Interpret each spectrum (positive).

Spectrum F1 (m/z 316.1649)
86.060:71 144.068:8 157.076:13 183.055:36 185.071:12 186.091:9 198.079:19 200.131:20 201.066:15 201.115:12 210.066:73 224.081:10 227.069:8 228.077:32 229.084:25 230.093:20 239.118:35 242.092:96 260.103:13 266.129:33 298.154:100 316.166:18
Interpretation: Reads as calcium adduct ion (CaC11H29N2O4Na+). Confidence 0.62. Retention time: 9.9 min.

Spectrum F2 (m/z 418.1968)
144.081:8[C10H10N+] 168.068:3 172.076:100[C11H10NO+] 185.071:4 199.087:2 200.094:4 214.123:3 223.123:7[C15H15N2+] 227.082:10[C13H11N2O2+] 228.138:58[C15H18NO+] 240.101:4 255.149:5[C16H19N2O+] 259.108:7[C14H15N2O3+] 283.143:18[C17H19N2O2+] 300.149:2 315.170:15[C18H23N2O3+] 400.185:3
Interpretation: Ion C21H28N3O6+, likely [M+H]+ of C21H27N3O6; structure open. Confidence 0.77. Retention time: 9.9 min.

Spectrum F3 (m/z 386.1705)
128.058:23 130.065:40[C9H8N+] 158.060:99[C10H8NO+] 172.076:50[C11H10NO+] 182.071:16[C11H8N3+] 184.039:20[C11H6NO2+] 196.112:17[C14H14N+] 200.082:32[C11H10N3O+] 200.107:24[C13H14NO+] 201.089:33[C11H11N3O+•] 202.050:24[C11H8NO3+] 214.123:100[C14H16NO+] 240.102:92[C15H14NO2+] 256.145:48[C15H18N3O+] 258.112:25[C15H16NO3+] 260.103:15[C13H14N3O3+] 298.154:44[C17H20N3O2+ loss of C3H4O3] 310.155:21[C18H20N3O2+ loss of C2H4O3] 316.165:42[C17H22N3O3+ loss of C3H2O2] 325.154:17[C19H21N2O3+ loss of CH3NO2] 354.145:18[C19H20N3O4+ loss of CH4O] 358.176:31[C19H24N3O4+ loss of CO]
Interpretation: Ion C20H24N3O5+, likely [M+H]+ of C20H23N3O5; structure open. Confidence 0.84. Retention time: 9.9 min.

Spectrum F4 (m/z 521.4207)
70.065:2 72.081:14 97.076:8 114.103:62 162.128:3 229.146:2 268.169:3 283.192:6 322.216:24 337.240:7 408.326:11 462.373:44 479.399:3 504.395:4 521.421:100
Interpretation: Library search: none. Ranked ion formulas (unconfirmed): C33H53N4O+, score 0.86. Top candidate: [M+H]+ of C33H52N4O. Under C33H53N4O+: assigned ions: 504.395 C33H50N3O+, 479.399 C32H51N2O+, 462.373 C32H48NO+, 408.326 C28H42NO+, 337.240 C21H29N4+, 322.216 C22H28NO+, 283.192 C17H23N4+, 268.169 C18H22NO+, 162.128 C11H16N+, 114.103 C5H12N3+, 97.076 C5H9N2+, 72.081 C4H10N+. Retention time: 9.6 min.

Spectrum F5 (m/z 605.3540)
72.081:100[C4H10N+] 129.102:17[C6H13N2O+] 148.076:65[C9H10NO+] 157.097:9[C7H13N2O2+] 160.076:6[C10H10NO+] 228.139:7[C15H18NO+] 246.149:38[C15H20NO2+] 256.165:6[C12H22N3O3+] 268.169:6[C18H22NO+] 286.180:56[C18H24NO2+] 304.190:20[C18H26NO3+] 322.201:12[C18H28NO4+] 371.196:13[C21H27N2O4+] 385.249:7[C23H33N2O3+] 389.207:8[C21H29N2O5+] 412.223:8[C23H30N3O4+] 430.234:7[C23H32N3O5+] 470.265:17[C26H36N3O5+] 483.297:8 488.277:6 511.291:15[C28H39N4O5+ loss of C3H10O3] 569.332:10[C31H45N4O6+ loss of 2 H2O]
Interpretation: Ion C31H49N4O8+, likely [M+H]+ of C31H48N4O8; structure open. Confidence 0.82. Retention time: 9.6 min.

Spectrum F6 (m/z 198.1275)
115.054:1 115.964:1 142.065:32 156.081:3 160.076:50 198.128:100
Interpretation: Ion formula C14H16N+; adduct and structure open. Retention time: 9.7 min.

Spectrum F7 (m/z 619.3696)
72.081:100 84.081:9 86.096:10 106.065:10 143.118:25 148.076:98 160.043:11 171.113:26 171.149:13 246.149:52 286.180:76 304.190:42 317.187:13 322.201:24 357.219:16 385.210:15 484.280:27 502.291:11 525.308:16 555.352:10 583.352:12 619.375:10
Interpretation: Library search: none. Ranked ion formulas (unconfirmed): C32H51N4O8+, score 0.39. Losses from the precursor: CH2O2 + H2O to 555.352. Low-mass fragments fit 171.149 C9H19N2O+, 171.113 C8H15N2O2+, 143.118 C7H15N2O+, 106.065 C7H8N+, 86.096 C5H12N+, 84.081 C5H10N+, 72.081 C4H10N+. Retention time: 9.8 min.

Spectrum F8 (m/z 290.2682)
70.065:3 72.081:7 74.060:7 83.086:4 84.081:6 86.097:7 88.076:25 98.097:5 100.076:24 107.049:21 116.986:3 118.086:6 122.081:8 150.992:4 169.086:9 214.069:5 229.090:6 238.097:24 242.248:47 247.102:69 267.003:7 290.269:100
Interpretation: Ion formula C16H36NO3+; adduct and structure open. A better scan would help confirm this. Retention time: 9.5 min.

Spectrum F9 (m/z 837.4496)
72.081:100[C4H10N+] 129.102:16[C6H13N2O+] 136.076:46[C8H10NO+] 148.075:3 157.097:9[C7H13N2O2+] 171.149:9[C9H19N2O+] 193.097:4 199.144:3 211.144:5[C11H19N2O2+] 221.092:19[C11H13N2O3+] 235.144:18[C13H19N2O2+] 247.145:2 256.165:15[C12H22N3O3+] 263.139:13[C14H19N2O3+] 275.139:4[C15H19N2O3+] 292.164:2 320.160:35[C16H22N3O4+] 348.155:2 374.206:2 391.234:21 419.229:13
Interpretation: Ion C42H61N8O10+, likely [2M+H]+ of C21H30N4O5; structure open. This ion alone may not settle the call. Confidence 0.83. Retention time: 9.5 min.

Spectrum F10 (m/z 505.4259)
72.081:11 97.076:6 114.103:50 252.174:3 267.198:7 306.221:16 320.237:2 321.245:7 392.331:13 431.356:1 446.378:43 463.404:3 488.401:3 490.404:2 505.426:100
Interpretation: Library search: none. Ranked ion formulas (unconfirmed): C33H53N4+, score 0.54. Top candidate: [M+H]+ of C33H52N4. Under C33H53N4+: assigned ions: 488.401 C33H50N3+, 463.404 C32H51N2+, 446.378 C32H48N+, 392.331 C28H42N+, 320.237 C23H30N+, 306.221 C22H28N+, 252.174 C18H22N+, 114.103 C5H12N3+, 97.076 C5H9N2+, 72.081 C4H10N+. Retention time: 9.8 min.

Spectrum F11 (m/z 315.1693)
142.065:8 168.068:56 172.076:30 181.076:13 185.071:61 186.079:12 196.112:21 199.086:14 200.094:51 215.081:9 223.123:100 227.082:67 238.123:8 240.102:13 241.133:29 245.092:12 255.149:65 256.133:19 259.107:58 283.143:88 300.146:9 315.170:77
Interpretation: Reads as calcium adduct ion (CaC12H27N4O3+). Confidence 0.69. Retention time: 9.9 min.

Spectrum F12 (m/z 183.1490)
72.081:100[C4H10N+] 72.937:7 90.948:4 95.086:3 113.964:28 118.967:6 123.080:6[C8H11O+ loss of C2H8N2] 131.974:19 132.959:2 141.959:3 155.975:2 156.138:6[C9H18NO+ loss of HCN] 159.969:5
Interpretation: Ion C10H19N2O+, likely [M+H]+ of C10H18N2O; structure open. Confidence 0.80. Retention time: 9.6 min.

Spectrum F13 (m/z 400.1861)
172.076:100[C11H10NO+] 181.076:16[C12H9N2+] 185.071:18[C11H9N2O+] 196.112:20[C14H14N+] 221.108:13[C15H13N2+] 223.123:31[C15H15N2+] 228.138:55[C15H18NO+] 238.134:22[C15H16N3+] 242.092:13[C13H12N3O2+] 265.134:43[C17H17N2O+] 280.154:22[C15H22NO4+] 292.144:67[C18H18N3O+] 307.142:15[C16H21NO5+•] 308.138:20[C18H18N3O2+ loss of C3H8O3] 309.148:18[C20H21O3+ loss of CH5N3O2] 325.142:20[C18H19N3O3+•] 336.134:25[C19H18N3O3+ loss of C2H8O2] 339.170:19[C20H23N2O3+ loss of CH3NO2] 340.166:79[C19H22N3O3+ loss of C2H4O2] 351.159:43[C20H21N3O3+•] 368.161:25[C20H22N3O4+ loss of CH4O] 400.188:21[C21H26N3O5+ precursor]
Interpretation: Ion C21H26N3O5+, likely [M+H]+ of C21H25N3O5; structure open. Confidence 0.74. Retention time: 9.9 min.

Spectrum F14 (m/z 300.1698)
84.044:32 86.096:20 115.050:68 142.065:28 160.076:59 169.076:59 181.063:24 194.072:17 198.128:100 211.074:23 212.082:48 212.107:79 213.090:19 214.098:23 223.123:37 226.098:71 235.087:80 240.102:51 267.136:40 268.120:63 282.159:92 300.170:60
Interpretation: Reads as calcium adduct ion (CaC11H29N2O3Na+). Confidence 0.55. Retention time: 9.4 min.

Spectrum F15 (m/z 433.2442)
72.081:90[C4H10N+] 86.096:100[C5H12N+] 119.049:4 129.102:7[C6H13N2O+] 136.076:86[C8H10NO+] 143.118:12[C7H15N2O+] 148.076:7[C9H10NO+] 171.113:8[C8H15N2O2+] 185.165:9[C10H21N2O+] 193.097:6[C10H13N2O2+] 207.112:4 221.092:26[C11H13N2O3+] 225.160:5[C12H21N2O2+] 235.108:4[C12H15N2O3+] 235.144:14[C13H19N2O2+] 249.160:9[C14H21N2O2+] 263.139:10[C14H19N2O3+] 270.181:8[C13H24N3O3+] 277.154:4[C15H21N2O3+] 320.160:15[C16H22N3O4+] 334.176:14[C17H24N3O4+ loss of C5H9NO] 405.250:4
Interpretation: Ion C22H33N4O5+, likely [M+H]+ of C22H32N4O5; structure open. Class: Carboxylic acids and derivatives. Confidence 0.90. Retention time: 9.9 min.
Candidates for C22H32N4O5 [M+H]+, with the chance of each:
  CC1NC(=O)C(Cc2ccc(O)cc2)NC(=O)C(C(C)C)NC(=O)C(C(C)C)NC1=O (in silico) 9%
  CC1NC(=O)C(C(C)C)NC(=O)C(C(C)C)NC(=O)C(Cc2ccc(O)cc2)NC1=O (in silico) 8%
  none of these 83%

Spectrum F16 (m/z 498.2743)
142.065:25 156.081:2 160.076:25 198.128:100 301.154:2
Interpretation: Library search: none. Ranked ion formulas (unconfirmed): C31H36N3O3+, score 0.35. Low-mass fragments fit 142.065 C10H8N+. Retention time: 9.9 min.

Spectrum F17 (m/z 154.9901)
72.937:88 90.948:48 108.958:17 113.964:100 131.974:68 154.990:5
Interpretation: Reads as inorganic or metal-containing ion. Confidence 0.80. Retention time: 9.8 min.

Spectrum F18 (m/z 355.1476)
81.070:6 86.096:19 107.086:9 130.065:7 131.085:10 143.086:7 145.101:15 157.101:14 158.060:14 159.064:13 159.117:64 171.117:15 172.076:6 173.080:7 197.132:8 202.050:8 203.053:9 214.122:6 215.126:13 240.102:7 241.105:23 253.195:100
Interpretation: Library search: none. No formula scored well. Low-mass fragments fit 171.117 C13H15+, 159.117 C12H15+, 157.101 C12H13+, 145.101 C11H13+, 143.086 C11H11+, 131.085 C10H11+, 130.065 C9H8N+, 107.086 C8H11+, 86.096 C5H12N+, 81.070 C6H9+. Commonly read as 86.096 (leucine or isoleucine immonium), though other structures fit. Retention time: 9.9 min.

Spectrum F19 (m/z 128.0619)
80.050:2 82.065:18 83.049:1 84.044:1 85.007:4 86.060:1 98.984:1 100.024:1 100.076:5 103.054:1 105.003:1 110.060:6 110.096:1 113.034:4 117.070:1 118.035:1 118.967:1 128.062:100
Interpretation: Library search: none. No formula scored well. Retention time: 9.8 min.

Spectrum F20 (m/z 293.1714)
81.070:5[C6H9+] 93.070:2 95.085:3[C7H11+] 105.070:2 107.086:2 143.085:1 157.101:2 183.117:3[C14H15+] 185.132:2 195.117:2 197.132:2 199.148:2 211.148:2 213.164:2 223.149:2 225.164:2 231.172:55[C14H24NaO+ loss of CH2O3] 235.130:1 237.163:4 251.179:4 275.161:7[C15H24NaO3+ loss of H2O] 293.172:100[C15H26NaO4+ precursor]
Interpretation: Ion formula probably C15H26NaO4+. This spectrum alone may not be enough to confirm it. Confidence 0.64. Retention time: 9.9 min.

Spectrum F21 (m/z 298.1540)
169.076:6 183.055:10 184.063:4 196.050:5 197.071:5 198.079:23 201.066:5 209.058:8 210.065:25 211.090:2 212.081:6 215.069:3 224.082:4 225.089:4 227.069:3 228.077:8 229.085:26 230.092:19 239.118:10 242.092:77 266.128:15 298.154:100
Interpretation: Reads as metal adduct ion. Confidence 0.56. Retention time: 9.9 min.

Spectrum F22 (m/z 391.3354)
72.081:2 81.070:18[C6H9+] 83.086:100[C6H11+] 95.086:5[C7H11+] 97.101:6[C7H13+] 109.101:4 123.117:3 136.076:2 139.148:8[C10H19+] 143.061:2 143.086:3 149.023:12 155.086:2 157.101:4[C12H13+] 183.117:4 199.148:3 211.148:5[C16H19+] 225.164:3 251.179:4 293.225:3 304.108:4 391.338:16[C29H43+ precursor]
Interpretation: Ion formula probably C29H43+. Confidence 0.78. Retention time: 9.8 min.

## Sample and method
Species: Ampelomyces
MS platform: Q Exactive
Preparation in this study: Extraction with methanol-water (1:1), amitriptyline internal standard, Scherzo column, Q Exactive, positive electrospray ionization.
Method: Scherzo column, positive ESI, Q Exactive
Material: fungal Mycelia
Extract: methanol-water (1:1)
Dataset: Tomato Endophyte Positive Mode
Repository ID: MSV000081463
